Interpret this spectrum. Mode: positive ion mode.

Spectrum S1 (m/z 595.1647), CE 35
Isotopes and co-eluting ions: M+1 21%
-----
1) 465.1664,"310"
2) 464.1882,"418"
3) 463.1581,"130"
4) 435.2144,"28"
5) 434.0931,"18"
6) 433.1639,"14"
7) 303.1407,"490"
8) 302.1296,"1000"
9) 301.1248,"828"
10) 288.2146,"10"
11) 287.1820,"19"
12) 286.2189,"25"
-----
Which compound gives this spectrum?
Ion formula probably C27H31O15+. A better scan would help confirm this. Retention 46.6 min.

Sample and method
Listed for the study as a whole: Petroselinum crispum, blank sample
Instrument: LTQ-FT (Thermo Fisher Scientific)
Sample: treatment: cultivation shelf grown; cultivar: Paramount; organism: Petroselinum crispum; tissue: shoot
Study: LC-MS analysis of parsley
